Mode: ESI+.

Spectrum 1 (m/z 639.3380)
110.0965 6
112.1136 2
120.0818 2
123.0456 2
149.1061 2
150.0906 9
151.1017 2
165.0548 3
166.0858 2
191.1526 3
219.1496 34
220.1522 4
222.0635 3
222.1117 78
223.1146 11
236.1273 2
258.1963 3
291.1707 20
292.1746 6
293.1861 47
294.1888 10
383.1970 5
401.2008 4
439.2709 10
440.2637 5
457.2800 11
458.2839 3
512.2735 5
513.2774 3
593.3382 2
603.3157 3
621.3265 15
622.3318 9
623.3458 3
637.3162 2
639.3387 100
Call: Best ion formula, uncertain: C34H47N4O8+. Elutes at 232 s.
Annotated peaks: 110.0965: C7H12N+; 150.0906: C9H12NO+; 219.1496: C13H19N2O+; 222.1117: C12H16NO3+; 291.1707: C16H23N2O3+; 293.1861: C16H25N2O3+; 383.1970: C22H27N2O4+; 401.2008: C17H29N4O7+; 440.2637: C23H38NO7+; 512.2735: C28H38N3O6+; 621.3265: C34H45N4O7+ (loss of H2O); 639.3387: precursor

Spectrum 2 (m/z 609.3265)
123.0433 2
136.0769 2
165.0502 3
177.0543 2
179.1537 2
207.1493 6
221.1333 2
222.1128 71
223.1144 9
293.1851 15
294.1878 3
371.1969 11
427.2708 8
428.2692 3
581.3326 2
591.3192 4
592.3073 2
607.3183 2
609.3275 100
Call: Likely formula C33H44N4O7 ([M+H]+, ion C33H45N4O7+). Elutes at 249 s.
Annotated peaks: 165.0502: C4H9N2O5+; 207.1493: C12H19N2O+; 222.1128: C12H16NO3+; 293.1851: C16H25N2O3+; 371.1969: C21H27N2O4+; 428.2692: C28H34N3O+; 591.3192: C33H43N4O6+ (loss of H2O); 609.3275: precursor

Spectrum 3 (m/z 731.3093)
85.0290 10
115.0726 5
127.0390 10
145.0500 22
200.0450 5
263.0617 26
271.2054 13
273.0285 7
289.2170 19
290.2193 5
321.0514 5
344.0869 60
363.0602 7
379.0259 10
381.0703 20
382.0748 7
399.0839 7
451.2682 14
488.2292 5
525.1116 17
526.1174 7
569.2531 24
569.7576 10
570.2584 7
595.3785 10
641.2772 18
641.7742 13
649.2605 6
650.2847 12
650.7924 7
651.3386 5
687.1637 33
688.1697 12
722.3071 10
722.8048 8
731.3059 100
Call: By mass alone: 127.0390 C6H7O3+, 85.0290 C4H5O2+. Elutes at 250 s.

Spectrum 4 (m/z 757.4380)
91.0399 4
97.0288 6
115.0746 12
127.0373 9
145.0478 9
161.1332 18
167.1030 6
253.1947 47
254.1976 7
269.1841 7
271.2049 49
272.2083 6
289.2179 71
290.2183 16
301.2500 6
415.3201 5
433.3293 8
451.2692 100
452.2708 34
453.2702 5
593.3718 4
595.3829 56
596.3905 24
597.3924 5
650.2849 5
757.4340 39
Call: Tentatively CC1CCC2(OC1)OC1CC3C4CC(OC5OC(CO)C(OC6OC(CO)C(O)C(O)C6O)C(O)C5O)C5CC(O)CCC5(C)C4CCC3(C)C1C2C or a related isomer (C39H64O14, [M+H]+). Elutes at 251 s.
Annotated peaks: 97.0288: C5H5O2+; 115.0746: C6H11O2+; 161.1332: C12H17+; 253.1947: C19H25+; 271.2049: C19H27O+; 415.3201: C27H43O3+; 433.3293: C27H45O4+; 451.2692: C25H39O7+; 453.2702: C21H41O10+; 595.3829: C33H55O9+; 596.3905: C33H56O9+•; 757.4340: precursor

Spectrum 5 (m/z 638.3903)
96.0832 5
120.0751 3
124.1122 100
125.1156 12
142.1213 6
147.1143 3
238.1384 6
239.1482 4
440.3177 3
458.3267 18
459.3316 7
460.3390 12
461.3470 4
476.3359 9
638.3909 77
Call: Neutral losses: C6H12O6 to 458.3267. By mass alone: 124.1122 C8H14N+. Elutes at 257 s.

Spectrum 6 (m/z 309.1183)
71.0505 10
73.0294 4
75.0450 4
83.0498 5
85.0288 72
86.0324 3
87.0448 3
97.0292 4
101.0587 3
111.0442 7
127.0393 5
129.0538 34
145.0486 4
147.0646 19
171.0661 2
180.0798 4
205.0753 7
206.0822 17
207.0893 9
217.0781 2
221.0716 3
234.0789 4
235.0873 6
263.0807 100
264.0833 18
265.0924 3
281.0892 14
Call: Best ion formula, uncertain: C12H21O9+. Elutes at 273 s.

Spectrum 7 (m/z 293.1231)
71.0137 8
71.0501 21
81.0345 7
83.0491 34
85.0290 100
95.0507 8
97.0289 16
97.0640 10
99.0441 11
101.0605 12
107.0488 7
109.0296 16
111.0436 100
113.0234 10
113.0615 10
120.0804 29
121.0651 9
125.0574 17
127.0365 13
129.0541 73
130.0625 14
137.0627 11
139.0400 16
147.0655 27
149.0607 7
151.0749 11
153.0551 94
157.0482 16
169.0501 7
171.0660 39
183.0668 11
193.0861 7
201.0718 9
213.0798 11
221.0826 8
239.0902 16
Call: Neutral losses: 3 H2O to 239.0902, C6H10O4 to 147.0655. By mass alone: 120.0804 C8H10N+, 113.0234 C5H5O3+, 99.0441 C5H7O2+, 97.0289 C5H5O2+, 85.0290 C4H5O2+, 83.0491 C5H7O+. Often a marker: 120.0804 (phenylalanine immonium); isomers are possible. Elutes at 275 s.

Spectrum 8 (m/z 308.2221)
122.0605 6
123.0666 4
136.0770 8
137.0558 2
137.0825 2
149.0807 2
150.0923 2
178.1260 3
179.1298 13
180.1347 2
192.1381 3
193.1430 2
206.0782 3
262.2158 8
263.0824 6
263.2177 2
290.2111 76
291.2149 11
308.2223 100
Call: Likely formula C18H29NO3 ([M+H]+, ion C18H30NO3+). This scan alone may not settle the call. Elutes at 283 s.
Annotated peaks: 122.0605: C7H8NO+; 179.1298: C11H17NO+•; 262.2158: C17H28NO+ (loss of CH2O2); 290.2111: C18H28NO2+ (loss of H2O); 308.2223: precursor
Structure candidates for C18H29NO3 [M+H]+, most likely first: 0.05 1-hydroxy-12-(5-hydroxy-6-methylpyridin-2-yl)dodecan-6-one, Cc1nc(CCCCCCC(=O)CCCCCO)ccc1O; 0.03 12-(4-hydroxyanilino)dodecanoic acid, O=C(O)CCCCCCCCCCCNc1ccc(O)cc1; 0.03 O=C(O)CC1(CN2CC3(CCCCC3)CC2=O)CCCCC1; 0.89 other

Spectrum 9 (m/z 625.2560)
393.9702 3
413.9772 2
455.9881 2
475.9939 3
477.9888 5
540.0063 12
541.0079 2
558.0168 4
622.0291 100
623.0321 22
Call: Best ion formula, uncertain: C36H37N2O8+. Much of the strong signal is not assigned to this ion. Elutes at 292 s.

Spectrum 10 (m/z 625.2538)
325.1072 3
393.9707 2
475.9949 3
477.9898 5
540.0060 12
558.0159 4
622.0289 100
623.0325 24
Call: Best ion formula, uncertain: C36H37N2O8+. Much of the strong signal is not assigned to this ion. Elutes at 321 s.

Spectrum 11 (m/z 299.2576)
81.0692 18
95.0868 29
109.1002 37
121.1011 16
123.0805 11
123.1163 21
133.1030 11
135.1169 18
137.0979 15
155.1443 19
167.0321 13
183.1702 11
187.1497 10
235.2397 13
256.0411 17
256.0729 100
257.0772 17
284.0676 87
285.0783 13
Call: Likely formula C18H34O3 ([M+H]+, ion C18H35O3+). Elutes at 403 s.

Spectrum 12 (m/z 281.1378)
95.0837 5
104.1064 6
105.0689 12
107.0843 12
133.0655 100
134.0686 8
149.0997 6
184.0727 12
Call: Likely formula C15H20O5 ([M+H]+, ion C15H21O5+). Elutes at 411 s.
Annotated peaks: 105.0689: C8H9+; 133.0655: C9H9O+; 184.0727: C9H12O4+•

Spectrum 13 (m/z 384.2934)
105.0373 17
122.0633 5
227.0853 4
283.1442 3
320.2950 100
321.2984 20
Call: Best ion formula, uncertain: C22H42NO2S+. Elutes at 450 s.
Annotated peaks: 105.0373: C4H9OS+; 122.0633: C4H12NOS+; 320.2950: C21H38NO+ (loss of CH4OS)

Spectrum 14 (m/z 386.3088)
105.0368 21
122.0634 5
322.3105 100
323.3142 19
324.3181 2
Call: Likely formula C22H43NO2S ([M+H]+, ion C22H44NO2S+). Elutes at 478 s.
Annotated peaks: 105.0368: C4H9OS+; 122.0634: C4H12NOS+; 322.3105: C21H40NO+ (loss of CH4OS)
Structure candidates for C22H43NO2S [M+H]+, most likely first: 0.19 CCCCCCCCC=CCCCCCCCC(=O)NCCCS(C)=O (in silico); 0.81 other

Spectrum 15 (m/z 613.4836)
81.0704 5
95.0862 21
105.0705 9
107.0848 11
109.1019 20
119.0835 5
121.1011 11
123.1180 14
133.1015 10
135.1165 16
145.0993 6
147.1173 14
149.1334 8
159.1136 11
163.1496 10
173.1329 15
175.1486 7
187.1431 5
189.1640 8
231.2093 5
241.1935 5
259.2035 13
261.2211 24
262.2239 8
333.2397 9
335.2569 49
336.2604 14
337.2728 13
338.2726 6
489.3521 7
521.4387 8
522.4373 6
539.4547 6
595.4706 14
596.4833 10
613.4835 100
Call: Likely formula C39H64O5 ([M+H]+, ion C39H65O5+). Class: Glycerolipids. Elutes at 576 s.
Annotated peaks: 81.0704: C6H9+; 95.0862: C7H11+; 105.0705: C8H9+; 107.0848: C8H11+; 109.1019: C8H13+; 121.1011: C9H13+; 133.1015: C10H13+; 135.1165: C10H15+; 147.1173: C11H15+; 173.1329: C13H17+; 175.1486: C13H19+; 189.1640: C14H21+; 231.2093: C17H27+; 241.1935: C18H25+; 261.2211: C18H29O+; 335.2569: C21H35O3+; 337.2728: C21H37O3+; 595.4706: C39H63O4+ (loss of H2O); 613.4835: precursor

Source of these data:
Source given for the study: food metagenome
MS platform: maXis
Preparation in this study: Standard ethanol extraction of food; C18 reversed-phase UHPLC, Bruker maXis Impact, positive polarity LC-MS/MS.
Sample: extract: ethanol; method: C18 RP-UHPLC, maXis Impact, positive LC-MS/MS; material: White_potato_chips_regular_cut
Dataset: GFOP - Food - Plate13 complex
Keywords: Global FoodOmics, GFOP, food, complex foods, metabolome, microbiome
